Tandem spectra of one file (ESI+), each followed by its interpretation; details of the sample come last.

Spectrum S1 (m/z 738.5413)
intense (>50%)	378.2877
moderate (15-50%)	361.2724 [C23H37O3+]
faint (<15%)	280.2816	350.2300	364.2819	597.5758	720.5964
Annotation?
Best ion formula, uncertain: C42H77NO7P+. This scan alone may not settle the call. RT 2677 s.

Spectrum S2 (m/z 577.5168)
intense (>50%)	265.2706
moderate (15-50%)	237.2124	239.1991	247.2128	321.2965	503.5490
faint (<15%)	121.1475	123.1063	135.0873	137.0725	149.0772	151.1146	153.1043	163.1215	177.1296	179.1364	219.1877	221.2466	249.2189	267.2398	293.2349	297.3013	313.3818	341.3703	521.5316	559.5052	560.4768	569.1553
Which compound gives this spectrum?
The ion is C37H69O4+. This scan alone may not settle the call. RT 2728 s.

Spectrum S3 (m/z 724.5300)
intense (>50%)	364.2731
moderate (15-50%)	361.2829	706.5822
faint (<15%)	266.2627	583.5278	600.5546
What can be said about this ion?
Best ion formula, uncertain: C41H75NO7P+. Likely class: Glycerophospholipids. RT 2713 s.

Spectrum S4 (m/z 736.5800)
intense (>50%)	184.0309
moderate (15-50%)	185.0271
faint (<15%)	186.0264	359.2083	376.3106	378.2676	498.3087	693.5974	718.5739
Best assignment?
Tentatively the lipid PC O-32:0;O (C40H82NO8P, [M+H]+). This scan alone may not settle the call. RT 2730 s.

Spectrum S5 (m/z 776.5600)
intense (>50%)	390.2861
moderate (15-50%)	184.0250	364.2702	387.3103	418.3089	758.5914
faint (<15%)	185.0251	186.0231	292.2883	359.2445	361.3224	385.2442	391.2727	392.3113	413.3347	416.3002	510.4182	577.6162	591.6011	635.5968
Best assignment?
Best ion formula, uncertain: C45H79NO7P+. This scan alone may not settle the call. RT 2720 s.

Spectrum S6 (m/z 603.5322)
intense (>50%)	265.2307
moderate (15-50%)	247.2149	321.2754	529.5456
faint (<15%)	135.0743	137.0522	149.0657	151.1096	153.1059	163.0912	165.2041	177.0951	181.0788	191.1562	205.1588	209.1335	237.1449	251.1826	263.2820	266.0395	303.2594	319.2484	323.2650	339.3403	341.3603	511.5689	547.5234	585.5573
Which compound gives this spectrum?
The ion is C39H71O4+. This scan alone may not settle the call. Some main peaks are unassigned, so the spectrum may be mixed. RT 2683 s.

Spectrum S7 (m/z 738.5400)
intense (>50%)	378.2786 [C26H36NO+]
moderate (15-50%)	361.2753 [C26H35N+•]	720.6144
faint (<15%)	280.2813	361.9681	364.3013	378.8906	597.5818
What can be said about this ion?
Best ion formula, uncertain: C42H77NO7P+. RT 2740 s.

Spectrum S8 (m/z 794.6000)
intense (>50%)	184.0215	653.5867 [C44H77O3+]
faint (<15%)	184.9360	651.6075 [C45H79O2+]	652.6174	654.2698	734.5659
Best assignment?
Best ion formula, uncertain: C46H85NO7P+. This scan alone may not settle the call. RT 2672 s.

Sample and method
Organism: Homo sapiens
Instrument: LTQ Orbitrap Velos
Preparation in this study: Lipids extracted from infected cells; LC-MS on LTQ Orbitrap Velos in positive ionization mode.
Strain: 2B4
Treatment: mock infection
Time: 48 h post-infection
Material: cells
Method: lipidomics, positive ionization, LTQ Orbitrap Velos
Dose: MOI 5
Project: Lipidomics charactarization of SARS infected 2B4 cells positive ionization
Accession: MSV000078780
